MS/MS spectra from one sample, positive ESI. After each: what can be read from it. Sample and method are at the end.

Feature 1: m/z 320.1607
- 70.0658   100 C4H8N+
- 127.0867   82 C6H11N2O+
- 155.0814   44 C7H11N2O2+
- 263.1389   13 C14H19N2O3+ (C2H3NO lost)
- 120.0809   9 C8H10N+
- 320.1603   8 C16H22N3O4+ (precursor)
- 86.0969   4
- 303.1338   3
- 116.0708   3
- 166.0861   3
- 113.0712   3
- 159.0916   2
- 84.0813   2
Interpretation: [M+H]+ of C16H21N3O4; a weak lead is Gly-Phe-Pro, NCC(=O)NC(Cc1ccccc1)C(=O)N1CCCC1C(=O)O or something close to it. Estimated probability 0.52. Retention time: 470 s.
Structure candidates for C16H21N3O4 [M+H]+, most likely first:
  0.34 Gly-Phe-Pro, NCC(=O)NC(Cc1ccccc1)C(=O)N1CCCC1C(=O)O
  0.15 Gly-Pro-Phe, NCC(=O)N1CCCC1C(=O)NC(Cc1ccccc1)C(=O)O
  0.51 not listed

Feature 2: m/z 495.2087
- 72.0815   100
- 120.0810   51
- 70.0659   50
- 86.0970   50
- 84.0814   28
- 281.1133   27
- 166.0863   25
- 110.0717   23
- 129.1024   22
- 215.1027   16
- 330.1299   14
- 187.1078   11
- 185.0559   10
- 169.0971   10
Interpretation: Candidate ion formulas, none certain: C22H31N4O9+ 0.12. Low-mass fragments fit 169.0971 C8H13N2O2+, 129.1024 C6H13N2O+, 120.0810 C8H10N+, 110.0717 C5H8N3+, 86.0970 C5H12N+, 84.0814 C5H10N+, 72.0815 C4H10N+, 70.0659 C4H8N+. Possible markers: 120.0810 (phenylalanine immonium), 110.0717 (histidine immonium), 86.0970 (leucine or isoleucine immonium). Retention time: 476 s.

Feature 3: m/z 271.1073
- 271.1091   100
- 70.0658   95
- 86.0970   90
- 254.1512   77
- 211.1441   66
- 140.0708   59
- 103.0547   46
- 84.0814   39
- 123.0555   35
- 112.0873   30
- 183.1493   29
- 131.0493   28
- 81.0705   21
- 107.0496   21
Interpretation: Low-mass fragments fit 140.0708 C7H10NO2+, 123.0555 C6H7N2O+, 112.0873 C5H10N3+, 107.0496 C7H7O+, 103.0547 C8H7+, 86.0970 C5H12N+, 84.0814 C5H10N+, 81.0705 C6H9+, 70.0658 C4H8N+. Possible markers: 86.0970 (leucine or isoleucine immonium), 84.0814 (lysine or pipecolate immonium), 70.0658 (proline immonium). Retention time: 477 s.

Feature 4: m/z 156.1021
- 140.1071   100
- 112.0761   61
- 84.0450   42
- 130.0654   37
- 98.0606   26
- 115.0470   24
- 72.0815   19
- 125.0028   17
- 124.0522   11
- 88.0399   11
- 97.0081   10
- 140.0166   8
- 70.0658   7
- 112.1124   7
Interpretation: The ion is C8H14NO2+. Retention time: 471 s.

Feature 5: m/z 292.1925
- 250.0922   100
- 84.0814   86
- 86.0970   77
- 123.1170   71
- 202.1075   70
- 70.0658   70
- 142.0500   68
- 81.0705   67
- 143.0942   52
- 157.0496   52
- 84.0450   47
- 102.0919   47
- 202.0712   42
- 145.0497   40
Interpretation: Low-mass fragments fit 142.0500 C6H8NO3+, 123.1170 C9H15+, 102.0919 C5H12NO+, 86.0970 C5H12N+, 84.0814 C5H10N+, 84.0450 C4H6NO+, 81.0705 C6H9+, 70.0658 C4H8N+. Possible markers: 86.0970 (leucine or isoleucine immonium), 84.0814 (lysine or pipecolate immonium), 84.0450 (glutamate or glutamine fragment). Retention time: 474 s.

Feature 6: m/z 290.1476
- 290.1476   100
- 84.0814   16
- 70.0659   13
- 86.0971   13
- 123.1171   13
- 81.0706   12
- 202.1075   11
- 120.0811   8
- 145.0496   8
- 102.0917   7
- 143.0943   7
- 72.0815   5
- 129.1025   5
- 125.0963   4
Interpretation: Low-mass fragments fit 129.1025 C6H13N2O+, 125.0963 C8H13O+, 123.1171 C9H15+, 120.0811 C8H10N+, 102.0917 C5H12NO+, 86.0971 C5H12N+, 84.0814 C5H10N+, 81.0706 C6H9+, 72.0815 C4H10N+. Possible markers: 120.0811 (phenylalanine immonium), 86.0971 (leucine or isoleucine immonium), 84.0814 (lysine or pipecolate immonium). Retention time: 472 s.

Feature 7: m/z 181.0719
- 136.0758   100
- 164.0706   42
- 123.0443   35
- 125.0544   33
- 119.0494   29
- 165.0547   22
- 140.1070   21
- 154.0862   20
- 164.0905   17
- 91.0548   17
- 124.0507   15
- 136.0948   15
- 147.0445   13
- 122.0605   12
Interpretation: Best ion formula, uncertain: C7H9N4O2+. Retention time: 472 s.

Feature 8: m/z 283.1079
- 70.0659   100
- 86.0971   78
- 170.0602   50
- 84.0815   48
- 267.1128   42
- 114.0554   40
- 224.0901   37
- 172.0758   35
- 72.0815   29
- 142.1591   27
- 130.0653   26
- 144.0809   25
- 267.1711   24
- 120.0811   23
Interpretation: The ion is C16H15N2O3+. This ion alone may not settle the call. Retention time: 477 s.

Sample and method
Run details: run type: blank
Dataset: Streptomyces clavuligerus Lab
